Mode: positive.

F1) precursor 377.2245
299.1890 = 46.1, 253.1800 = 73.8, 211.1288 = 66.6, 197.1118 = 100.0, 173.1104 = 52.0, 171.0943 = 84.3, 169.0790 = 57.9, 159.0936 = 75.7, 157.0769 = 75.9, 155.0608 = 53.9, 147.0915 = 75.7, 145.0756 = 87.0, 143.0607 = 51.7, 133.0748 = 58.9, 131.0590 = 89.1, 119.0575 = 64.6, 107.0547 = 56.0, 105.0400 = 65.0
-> Small ions: 155.0608 C10H7N2+, 147.0915 C9H11N2+, 145.0756 C9H9N2+, 143.0607 C9H7N2+. Observed at 2.5 min.

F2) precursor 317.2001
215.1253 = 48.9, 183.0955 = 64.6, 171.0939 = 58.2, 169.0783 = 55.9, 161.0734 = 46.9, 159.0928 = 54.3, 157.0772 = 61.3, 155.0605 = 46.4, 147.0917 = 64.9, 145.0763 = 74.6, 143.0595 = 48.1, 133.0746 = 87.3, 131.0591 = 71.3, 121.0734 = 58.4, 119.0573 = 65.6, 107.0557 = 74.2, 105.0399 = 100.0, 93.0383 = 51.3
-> Small ions: 147.0917 C9H11N2+, 145.0763 C9H9N2+. Observed at 2.2 min.

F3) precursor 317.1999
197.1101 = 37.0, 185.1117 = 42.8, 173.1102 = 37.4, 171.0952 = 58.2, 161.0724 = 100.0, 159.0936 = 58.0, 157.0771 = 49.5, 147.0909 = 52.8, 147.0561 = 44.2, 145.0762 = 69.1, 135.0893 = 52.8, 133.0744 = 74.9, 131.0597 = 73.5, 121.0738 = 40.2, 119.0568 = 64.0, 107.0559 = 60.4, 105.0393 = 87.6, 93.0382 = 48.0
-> Small ions: 145.0762 C9H9N2+. Observed at 2.0 min.

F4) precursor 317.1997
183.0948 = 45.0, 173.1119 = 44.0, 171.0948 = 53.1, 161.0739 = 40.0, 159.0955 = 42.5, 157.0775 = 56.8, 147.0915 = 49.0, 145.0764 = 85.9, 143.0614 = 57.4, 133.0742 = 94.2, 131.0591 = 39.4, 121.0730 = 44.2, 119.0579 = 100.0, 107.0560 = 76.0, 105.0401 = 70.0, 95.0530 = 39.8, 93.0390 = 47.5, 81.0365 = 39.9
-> Small ions: 147.0915 C9H11N2+, 145.0764 C9H9N2+. Observed at 1.9 min.

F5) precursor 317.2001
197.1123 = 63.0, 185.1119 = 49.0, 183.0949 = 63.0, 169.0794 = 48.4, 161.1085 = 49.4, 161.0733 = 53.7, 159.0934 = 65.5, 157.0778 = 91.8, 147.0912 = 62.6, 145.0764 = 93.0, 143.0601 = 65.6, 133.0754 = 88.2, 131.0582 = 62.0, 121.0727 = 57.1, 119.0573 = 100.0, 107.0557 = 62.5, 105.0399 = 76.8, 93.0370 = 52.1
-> Small ions: 147.0912 C9H11N2+, 145.0764 C9H9N2+, 143.0601 C9H7N2+, 133.0754 C8H9N2+. Observed at 2.5 min.

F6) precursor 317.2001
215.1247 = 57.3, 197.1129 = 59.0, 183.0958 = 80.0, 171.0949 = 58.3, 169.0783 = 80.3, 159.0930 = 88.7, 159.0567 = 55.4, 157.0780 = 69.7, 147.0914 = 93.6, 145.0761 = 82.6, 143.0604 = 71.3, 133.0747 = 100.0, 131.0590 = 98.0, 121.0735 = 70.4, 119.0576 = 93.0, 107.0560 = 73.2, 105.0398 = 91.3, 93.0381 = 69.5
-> Small ions: 147.0914 C9H11N2+, 145.0761 C9H9N2+, 143.0604 C9H7N2+. Observed at 2.9 min.

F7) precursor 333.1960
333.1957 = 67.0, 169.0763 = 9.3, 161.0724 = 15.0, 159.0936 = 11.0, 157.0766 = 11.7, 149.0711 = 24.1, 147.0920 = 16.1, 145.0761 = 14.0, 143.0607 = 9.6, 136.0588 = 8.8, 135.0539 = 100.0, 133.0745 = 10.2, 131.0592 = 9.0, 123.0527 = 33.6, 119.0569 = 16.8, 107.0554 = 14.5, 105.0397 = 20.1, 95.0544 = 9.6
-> Small ions: 157.0766 C10H9N2+, 147.0920 C9H11N2+, 145.0761 C9H9N2+, 143.0607 C9H7N2+. Observed at 2.8 min.

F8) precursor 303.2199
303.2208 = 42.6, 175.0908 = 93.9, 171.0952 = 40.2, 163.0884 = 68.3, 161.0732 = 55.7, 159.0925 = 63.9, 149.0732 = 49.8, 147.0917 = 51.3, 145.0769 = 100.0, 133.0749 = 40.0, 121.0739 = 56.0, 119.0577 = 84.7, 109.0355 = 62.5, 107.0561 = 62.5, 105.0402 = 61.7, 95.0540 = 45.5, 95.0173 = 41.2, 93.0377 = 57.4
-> Small ions: 147.0917 C9H11N2+. Observed at 2.0 min.

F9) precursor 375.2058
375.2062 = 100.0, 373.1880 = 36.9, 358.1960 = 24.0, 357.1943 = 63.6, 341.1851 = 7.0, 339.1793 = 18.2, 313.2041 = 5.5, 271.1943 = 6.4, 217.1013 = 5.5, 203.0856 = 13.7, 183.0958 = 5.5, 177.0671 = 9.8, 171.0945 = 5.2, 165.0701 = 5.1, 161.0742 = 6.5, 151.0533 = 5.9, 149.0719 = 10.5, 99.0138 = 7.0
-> Precursor loses H2O to 357.1943. Observed at 2.3 min.

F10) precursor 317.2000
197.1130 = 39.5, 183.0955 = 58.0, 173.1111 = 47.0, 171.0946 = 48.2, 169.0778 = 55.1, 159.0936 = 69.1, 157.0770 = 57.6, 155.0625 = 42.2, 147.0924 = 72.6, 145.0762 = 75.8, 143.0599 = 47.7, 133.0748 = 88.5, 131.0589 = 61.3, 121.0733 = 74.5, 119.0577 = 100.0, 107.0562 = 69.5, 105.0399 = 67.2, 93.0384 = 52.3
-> Small ions: 145.0762 C9H9N2+, 143.0599 C9H7N2+. Observed at 2.3 min.

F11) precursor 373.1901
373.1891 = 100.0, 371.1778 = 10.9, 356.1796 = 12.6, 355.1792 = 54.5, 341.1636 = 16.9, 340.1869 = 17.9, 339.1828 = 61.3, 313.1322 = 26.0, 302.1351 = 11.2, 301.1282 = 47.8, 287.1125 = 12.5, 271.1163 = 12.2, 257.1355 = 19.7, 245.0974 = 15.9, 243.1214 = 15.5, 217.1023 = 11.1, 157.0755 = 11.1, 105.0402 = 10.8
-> Precursor loses H2O to 355.1792, CH4O to 341.1636. Small ions: 157.0755 C10H9N2+. Observed at 2.8 min.

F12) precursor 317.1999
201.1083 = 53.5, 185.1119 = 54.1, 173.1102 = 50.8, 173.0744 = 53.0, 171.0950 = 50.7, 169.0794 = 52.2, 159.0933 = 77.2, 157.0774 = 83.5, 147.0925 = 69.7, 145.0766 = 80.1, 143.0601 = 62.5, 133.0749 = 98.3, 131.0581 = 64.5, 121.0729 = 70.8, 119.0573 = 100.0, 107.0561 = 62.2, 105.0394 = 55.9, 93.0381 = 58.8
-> Small ions: 145.0766 C9H9N2+, 143.0601 C9H7N2+. Observed at 2.4 min.

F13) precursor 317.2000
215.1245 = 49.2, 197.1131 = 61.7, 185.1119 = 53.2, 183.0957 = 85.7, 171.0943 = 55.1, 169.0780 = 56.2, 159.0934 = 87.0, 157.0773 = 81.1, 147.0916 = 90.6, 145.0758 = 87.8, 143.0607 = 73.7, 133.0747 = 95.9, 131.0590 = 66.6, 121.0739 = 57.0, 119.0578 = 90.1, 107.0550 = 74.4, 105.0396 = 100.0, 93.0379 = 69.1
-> Small ions: 147.0916 C9H11N2+, 145.0758 C9H9N2+, 143.0607 C9H7N2+. Observed at 2.2 min.

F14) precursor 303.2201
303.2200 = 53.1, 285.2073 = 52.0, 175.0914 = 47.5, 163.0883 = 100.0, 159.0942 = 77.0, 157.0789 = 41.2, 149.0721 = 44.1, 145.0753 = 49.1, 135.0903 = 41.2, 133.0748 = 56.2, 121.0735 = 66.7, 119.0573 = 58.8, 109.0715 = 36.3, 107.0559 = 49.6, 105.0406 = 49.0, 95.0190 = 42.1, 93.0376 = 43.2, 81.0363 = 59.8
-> Unassigned. Observed at 2.0 min.

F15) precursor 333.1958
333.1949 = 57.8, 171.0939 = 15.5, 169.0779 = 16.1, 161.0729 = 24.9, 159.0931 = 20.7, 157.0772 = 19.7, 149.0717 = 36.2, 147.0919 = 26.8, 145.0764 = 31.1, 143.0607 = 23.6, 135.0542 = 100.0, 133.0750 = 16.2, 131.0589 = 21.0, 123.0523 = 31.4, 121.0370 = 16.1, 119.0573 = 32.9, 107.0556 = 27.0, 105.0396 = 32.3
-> Small ions: 147.0919 C9H11N2+, 145.0764 C9H9N2+, 143.0607 C9H7N2+. Observed at 2.8 min.

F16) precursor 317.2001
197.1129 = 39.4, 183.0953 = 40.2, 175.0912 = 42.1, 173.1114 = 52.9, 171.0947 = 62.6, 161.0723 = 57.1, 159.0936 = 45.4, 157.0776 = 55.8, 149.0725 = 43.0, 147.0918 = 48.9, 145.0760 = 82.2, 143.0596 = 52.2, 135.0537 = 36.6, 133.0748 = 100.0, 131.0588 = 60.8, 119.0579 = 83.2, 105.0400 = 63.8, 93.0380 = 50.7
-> Small ions: 147.0918 C9H11N2+, 145.0760 C9H9N2+. Observed at 2.6 min.

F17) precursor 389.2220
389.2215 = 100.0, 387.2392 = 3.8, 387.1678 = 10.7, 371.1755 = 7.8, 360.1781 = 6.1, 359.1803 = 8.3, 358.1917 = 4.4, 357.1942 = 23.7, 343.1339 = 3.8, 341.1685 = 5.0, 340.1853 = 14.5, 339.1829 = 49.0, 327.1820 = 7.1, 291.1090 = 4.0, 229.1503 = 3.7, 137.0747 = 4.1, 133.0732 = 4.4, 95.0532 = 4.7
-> Precursor loses CH4O to 357.1942. Observed at 2.2 min.

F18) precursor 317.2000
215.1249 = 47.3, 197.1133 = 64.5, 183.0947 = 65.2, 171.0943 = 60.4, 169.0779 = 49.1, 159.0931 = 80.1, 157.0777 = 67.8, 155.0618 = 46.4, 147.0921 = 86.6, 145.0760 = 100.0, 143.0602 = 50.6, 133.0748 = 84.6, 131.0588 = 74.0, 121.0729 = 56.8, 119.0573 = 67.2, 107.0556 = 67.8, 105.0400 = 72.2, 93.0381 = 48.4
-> Small ions: 147.0921 C9H11N2+, 145.0760 C9H9N2+, 143.0602 C9H7N2+. Observed at 2.8 min.

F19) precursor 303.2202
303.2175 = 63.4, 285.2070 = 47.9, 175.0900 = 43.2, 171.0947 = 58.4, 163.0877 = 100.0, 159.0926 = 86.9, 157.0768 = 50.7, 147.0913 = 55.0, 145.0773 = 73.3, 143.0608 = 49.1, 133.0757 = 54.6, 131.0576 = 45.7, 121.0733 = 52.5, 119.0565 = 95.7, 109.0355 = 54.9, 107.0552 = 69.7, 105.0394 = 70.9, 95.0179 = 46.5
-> Small ions: 143.0608 C9H7N2+. Observed at 2.7 min.

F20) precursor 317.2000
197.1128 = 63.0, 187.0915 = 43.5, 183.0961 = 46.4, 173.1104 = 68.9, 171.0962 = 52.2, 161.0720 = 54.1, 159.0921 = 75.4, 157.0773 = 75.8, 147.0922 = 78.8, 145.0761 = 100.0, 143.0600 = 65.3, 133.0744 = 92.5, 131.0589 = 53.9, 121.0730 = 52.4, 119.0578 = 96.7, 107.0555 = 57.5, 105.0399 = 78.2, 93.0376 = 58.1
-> Small ions: 159.0921 C10H11N2+, 147.0922 C9H11N2+, 145.0761 C9H9N2+, 143.0600 C9H7N2+. Observed at 2.6 min.

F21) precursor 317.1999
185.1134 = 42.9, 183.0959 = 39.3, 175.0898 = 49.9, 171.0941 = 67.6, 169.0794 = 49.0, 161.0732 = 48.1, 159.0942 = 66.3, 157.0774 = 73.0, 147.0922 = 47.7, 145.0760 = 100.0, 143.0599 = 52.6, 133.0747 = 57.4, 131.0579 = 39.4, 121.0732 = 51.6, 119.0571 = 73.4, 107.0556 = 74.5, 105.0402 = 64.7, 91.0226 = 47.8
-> Small ions: 147.0922 C9H11N2+, 145.0760 C9H9N2+, 143.0599 C9H7N2+. Observed at 2.6 min.

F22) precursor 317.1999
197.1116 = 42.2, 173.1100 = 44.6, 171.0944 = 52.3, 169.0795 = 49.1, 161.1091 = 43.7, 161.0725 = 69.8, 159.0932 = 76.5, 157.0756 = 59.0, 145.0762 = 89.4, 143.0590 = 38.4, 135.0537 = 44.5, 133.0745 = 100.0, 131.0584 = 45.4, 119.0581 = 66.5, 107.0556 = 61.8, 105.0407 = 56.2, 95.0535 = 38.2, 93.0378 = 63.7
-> Small ions: 157.0756 C10H9N2+, 145.0762 C9H9N2+. Observed at 2.0 min.

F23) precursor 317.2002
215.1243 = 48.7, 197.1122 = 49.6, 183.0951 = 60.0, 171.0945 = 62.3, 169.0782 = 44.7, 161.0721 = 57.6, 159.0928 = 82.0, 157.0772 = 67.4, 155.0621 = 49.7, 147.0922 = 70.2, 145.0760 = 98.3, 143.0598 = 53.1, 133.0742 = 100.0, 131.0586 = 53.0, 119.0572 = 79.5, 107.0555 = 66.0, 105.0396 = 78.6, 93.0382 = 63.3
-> Small ions: 147.0922 C9H11N2+, 145.0760 C9H9N2+, 143.0598 C9H7N2+. Observed at 2.4 min.

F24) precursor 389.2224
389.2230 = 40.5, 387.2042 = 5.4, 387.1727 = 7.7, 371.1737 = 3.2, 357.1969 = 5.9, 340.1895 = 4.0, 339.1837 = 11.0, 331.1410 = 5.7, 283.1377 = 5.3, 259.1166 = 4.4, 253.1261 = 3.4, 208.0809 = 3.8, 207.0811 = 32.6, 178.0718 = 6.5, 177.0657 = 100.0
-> Tentative formulas, best first: C17H33N4O4S+, score 0.11. Observed at 1.9 min.

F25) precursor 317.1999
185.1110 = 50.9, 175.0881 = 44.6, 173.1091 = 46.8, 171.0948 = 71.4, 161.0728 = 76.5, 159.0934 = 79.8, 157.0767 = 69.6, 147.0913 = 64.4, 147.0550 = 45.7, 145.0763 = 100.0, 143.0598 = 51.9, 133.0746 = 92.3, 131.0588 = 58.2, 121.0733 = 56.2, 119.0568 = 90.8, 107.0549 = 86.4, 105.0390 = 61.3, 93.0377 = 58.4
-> Small ions: 147.0913 C9H11N2+, 145.0763 C9H9N2+, 143.0598 C9H7N2+. Observed at 2.6 min.

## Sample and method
Source: Sarcophyton glaucum
MS platform: maXis
Study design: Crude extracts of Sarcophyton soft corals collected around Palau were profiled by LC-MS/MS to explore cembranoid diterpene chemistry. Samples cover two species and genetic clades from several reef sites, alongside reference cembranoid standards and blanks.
This injection: extract: dichloromethane-methanol (1:1); method: C18 reverse phase, ESI positive, maXis; material: soft coral crude extract; setting: KB Channel; strain: S. glaucum clade F; latitude and longitude as deposited: 7.31 N, 134.52 E
Data set: Sarcophyton coral samples from Palau
Keywords: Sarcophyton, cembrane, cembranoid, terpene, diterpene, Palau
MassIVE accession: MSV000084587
